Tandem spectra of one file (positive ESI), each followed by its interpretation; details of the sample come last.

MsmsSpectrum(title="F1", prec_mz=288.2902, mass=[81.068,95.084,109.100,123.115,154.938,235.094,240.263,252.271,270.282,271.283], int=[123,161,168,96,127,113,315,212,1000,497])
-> Composition C17H38NO2+; not identified further. This scan alone may not settle the call. It comes off at 259 s.

MsmsSpectrum(title="F2", prec_mz=286.1441, mass=[115.052,135.043,143.047,160.051,171.044,173.055,201.053,202.056,265.135,286.144], int=[284,216,232,76,178,95,555,116,73,1000], ion=["","C8H7O2+","","C10H8O2+•","C11H7O2+","","C12H9O3+ (loss of C5H11N)","","","precursor"])
-> Tentatively Piperine, O=C(C=CC=Cc1ccc2c(c1)OCO2)N1CCCCC1 (C17H19NO3, [M+H]+). This scan alone may not settle the call. It comes off at 230 s.
Ranked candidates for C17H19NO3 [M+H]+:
Piperine, O=C(C=CC=Cc1ccc2c(c1)OCO2)N1CCCCC1 (52%)
other (48%)

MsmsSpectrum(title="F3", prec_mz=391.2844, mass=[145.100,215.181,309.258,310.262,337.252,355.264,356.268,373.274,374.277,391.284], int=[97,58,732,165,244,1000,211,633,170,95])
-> Composition C24H39O4+; not identified further. This scan alone may not settle the call. It comes off at 236 s.

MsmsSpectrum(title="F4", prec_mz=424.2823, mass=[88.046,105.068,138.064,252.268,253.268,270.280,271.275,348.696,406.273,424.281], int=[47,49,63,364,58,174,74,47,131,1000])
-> Best ion formula, uncertain: C20H43NO6P+. It comes off at 271 s.

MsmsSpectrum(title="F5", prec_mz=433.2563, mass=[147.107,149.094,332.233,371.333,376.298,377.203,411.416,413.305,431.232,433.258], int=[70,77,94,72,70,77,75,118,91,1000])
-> Not annotated. It comes off at 278 s.

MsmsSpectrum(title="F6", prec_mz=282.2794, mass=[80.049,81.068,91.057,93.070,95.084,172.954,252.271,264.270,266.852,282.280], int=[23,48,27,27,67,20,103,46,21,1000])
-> Fragments with one fitting formula: 80.049 C5H6N+. It comes off at 266 s.

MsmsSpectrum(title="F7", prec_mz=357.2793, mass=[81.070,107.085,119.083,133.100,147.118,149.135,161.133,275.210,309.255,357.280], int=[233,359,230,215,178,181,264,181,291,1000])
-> Fragments with one fitting formula: 107.085 C8H11+, 81.070 C6H9+. It comes off at 233 s.

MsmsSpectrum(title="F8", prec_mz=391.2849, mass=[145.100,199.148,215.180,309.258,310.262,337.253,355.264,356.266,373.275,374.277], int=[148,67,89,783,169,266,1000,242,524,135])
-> Composition C24H39O4+; not identified further. It comes off at 235 s.

MsmsSpectrum(title="F9", prec_mz=375.2905, mass=[81.070,95.085,107.083,133.102,147.117,159.116,195.136,261.185,357.278,358.283], int=[112,96,115,169,109,98,157,194,1000,167], ion=["C6H9+","C7H11+","","","C11H15+","C12H15+","C12H19O2+","","C24H37O2+ (loss of H2O)",""])
-> Composition C24H39O3+; not identified further. This scan alone may not settle the call. It comes off at 229 s.

MsmsSpectrum(title="F10", prec_mz=327.2532, mass=[81.069,91.053,93.069,95.084,97.101,107.082,109.100,119.085,121.104,135.116], int=[877,288,556,1000,182,208,202,177,211,296], ion=["C6H9+","","C7H9+","C7H11+","C7H13+","","C8H13+","C9H11+","","C10H15+"])
-> Composition C19H35O4+; not identified further. This scan alone may not settle the call. It comes off at 282 s.

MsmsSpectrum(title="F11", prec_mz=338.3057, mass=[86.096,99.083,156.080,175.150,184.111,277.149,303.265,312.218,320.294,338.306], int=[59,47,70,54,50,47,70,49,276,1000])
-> Neutral losses: H2O to 320.294. Tentative formulas, best first: C21H40NO2+, score 0.91. The first would be C21H39NO2 as [M+H]+. Assuming C21H40NO2+: fragment formulas: 320.294 C21H38NO+, 86.096 C5H12N+. It comes off at 280 s.

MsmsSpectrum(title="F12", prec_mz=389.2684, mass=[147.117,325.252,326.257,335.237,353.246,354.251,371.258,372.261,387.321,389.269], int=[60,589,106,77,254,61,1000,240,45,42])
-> Composition C24H37O4+; not identified further. It comes off at 239 s.

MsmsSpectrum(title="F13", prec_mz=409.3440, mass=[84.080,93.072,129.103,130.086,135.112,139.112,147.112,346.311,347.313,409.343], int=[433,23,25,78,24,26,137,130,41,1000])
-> Fragments with one fitting formula: 147.112 C6H15N2O2+, 135.112 C5H15N2O2+, 130.086 C6H12NO2+, 84.080 C5H10N+. Often a marker: 84.080 (lysine or pipecolate immonium); isomers are possible. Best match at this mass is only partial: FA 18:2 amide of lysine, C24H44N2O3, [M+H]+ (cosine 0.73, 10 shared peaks). It comes off at 268 s.

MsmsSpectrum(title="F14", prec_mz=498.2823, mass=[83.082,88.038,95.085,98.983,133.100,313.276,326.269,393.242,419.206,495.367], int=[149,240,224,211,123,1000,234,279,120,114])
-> Best ion formula, uncertain: C22H45NO9P+. It comes off at 277 s.

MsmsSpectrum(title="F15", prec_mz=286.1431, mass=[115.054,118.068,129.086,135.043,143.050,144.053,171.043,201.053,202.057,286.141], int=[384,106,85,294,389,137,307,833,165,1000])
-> Composition C17H20NO3+; not identified further. This scan alone may not settle the call. It comes off at 228 s.

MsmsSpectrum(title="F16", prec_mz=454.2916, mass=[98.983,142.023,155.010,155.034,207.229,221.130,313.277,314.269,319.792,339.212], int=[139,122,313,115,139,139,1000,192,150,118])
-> Best ion formula, uncertain: C21H45NO7P+. Some main peaks are unassigned, so the spectrum may be mixed. It comes off at 279 s.

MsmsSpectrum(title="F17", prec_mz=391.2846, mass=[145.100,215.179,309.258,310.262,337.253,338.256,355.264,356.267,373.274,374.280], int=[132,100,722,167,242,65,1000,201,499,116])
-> Composition C24H39O4+; not identified further. It comes off at 234 s.

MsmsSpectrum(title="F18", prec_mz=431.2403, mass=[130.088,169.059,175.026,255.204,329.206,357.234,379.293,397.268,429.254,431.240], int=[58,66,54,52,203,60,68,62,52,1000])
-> Best ion formula, uncertain: C23H36NaO6+. It comes off at 264 s.

MsmsSpectrum(title="F19", prec_mz=409.3441, mass=[84.080,85.083,99.077,130.084,137.059,147.111,157.101,346.309,363.333,409.342], int=[654,42,38,68,33,59,51,107,74,1000], ion=["C5H10N+","","","","C8H9O2+","","C12H13+","C23H40NO+ (loss of CH5NO2)","","precursor"])
-> Likely formula C24H44N2O3 ([M+H]+, ion C24H45N2O3+). This scan alone may not settle the call. It comes off at 269 s.

MsmsSpectrum(title="F20", prec_mz=385.3418, mass=[84.080,85.086,93.068,102.092,105.072,121.068,130.084,147.114,322.312,385.343], int=[1000,61,64,65,63,45,132,202,234,505], ion=["C5H10N+","","","","","","","","","precursor"])
-> Tentatively Lys-C16:0, CCCCCCCCCCCCCCCC(=O)NC(CCCCN)C(=O)O or a related isomer (C22H44N2O3, [M+H]+). This scan alone may not settle the call. It comes off at 281 s.
Ranked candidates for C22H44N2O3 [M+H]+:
Lys-C16:0, CCCCCCCCCCCCCCCC(=O)NC(CCCCN)C(=O)O (20%)
2-amino-6-(hexadecanoylamino)hexanoic acid, CCCCCCCCCCCCCCCC(=O)NCCCCC(N)C(=O)O (7%)
other (73%)

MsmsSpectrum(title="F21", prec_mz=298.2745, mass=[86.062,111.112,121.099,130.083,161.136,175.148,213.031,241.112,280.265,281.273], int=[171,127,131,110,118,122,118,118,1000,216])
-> Best ion formula, uncertain: C18H36NO2+. Some main peaks are unassigned, so the spectrum may be mixed. It comes off at 245 s.

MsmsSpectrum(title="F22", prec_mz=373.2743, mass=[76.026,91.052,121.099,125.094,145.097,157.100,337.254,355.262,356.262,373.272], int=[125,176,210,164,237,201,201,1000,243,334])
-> Best ion formula, uncertain: C24H37O3+. It comes off at 242 s.

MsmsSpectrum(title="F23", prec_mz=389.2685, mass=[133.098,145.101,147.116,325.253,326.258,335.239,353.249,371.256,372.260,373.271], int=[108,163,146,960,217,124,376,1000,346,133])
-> Tentatively 3,12-Diketocholanic acid, CC(CCC(=O)O)C1CCC2C3CCC4CC(=O)CCC4(C)C3CC(=O)C12C or a related isomer (C24H36O4, [M+H]+). It comes off at 237 s.

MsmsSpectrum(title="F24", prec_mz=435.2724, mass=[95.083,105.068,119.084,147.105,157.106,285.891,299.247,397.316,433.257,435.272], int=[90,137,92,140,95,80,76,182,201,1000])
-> Not annotated. It comes off at 258 s.

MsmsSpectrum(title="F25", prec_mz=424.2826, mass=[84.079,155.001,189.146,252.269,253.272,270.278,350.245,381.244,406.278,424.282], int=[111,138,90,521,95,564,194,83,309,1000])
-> Probably LPE O-15:1, C20H42NO6P, as [M+H]+. It comes off at 277 s.

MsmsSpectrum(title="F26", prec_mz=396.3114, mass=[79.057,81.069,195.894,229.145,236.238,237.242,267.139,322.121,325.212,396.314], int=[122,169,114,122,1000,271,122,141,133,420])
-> Composition C23H42NO4+; not identified further. This scan alone may not settle the call. It comes off at 243 s.

MsmsSpectrum(title="F27", prec_mz=385.3415, mass=[84.080,104.070,109.101,161.135,180.073,191.167,225.116,243.220,322.312,385.342], int=[1000,212,104,92,99,77,70,84,337,578], ion=["C5H10N+","C4H10NO2+","C8H13+","","","","","","","precursor"])
-> Likely formula C22H44N2O3 ([M+H]+, ion C22H45N2O3+). Likely class: Carboxylic acids and derivatives. It comes off at 282 s.

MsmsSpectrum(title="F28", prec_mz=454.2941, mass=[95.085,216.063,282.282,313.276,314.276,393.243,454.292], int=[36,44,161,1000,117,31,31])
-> Composition C21H45NO7P+; not identified further. This scan alone may not settle the call. It comes off at 283 s.

MsmsSpectrum(title="F29", prec_mz=424.2827, mass=[142.027,155.009,198.054,252.267,253.275,270.280,271.279,350.243,406.271,424.282], int=[103,158,125,852,137,542,54,106,344,1000], ion=["C2H9NO4P+","","","C17H34N+","","","","C17H37NO4P+ (loss of C3H6O2)","C20H41NO5P+ (loss of H2O)","precursor"])
-> A weak lead: LPE O-15:1, C20H42NO6P, [M+H]+. This scan alone may not settle the call. It comes off at 276 s.

MsmsSpectrum(title="F30", prec_mz=424.2827, mass=[142.025,155.007,252.268,253.275,270.279,271.284,350.244,406.274,407.275,424.283], int=[46,63,602,146,333,56,119,193,78,1000], ion=["C2H9NO4P+","","C17H34N+","","","","C17H37NO4P+ (loss of C3H6O2)","","","precursor"])
-> A weak lead: LPE O-15:1, C20H42NO6P, [M+H]+. This scan alone may not settle the call. It comes off at 275 s.

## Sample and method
Organism: Homo sapiens
MS platform: maXis
Method: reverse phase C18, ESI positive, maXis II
Clinical group: liver cirrhosis
Material: feces
Extract: methanol-water (1:1)
Dataset: twin study
MassIVE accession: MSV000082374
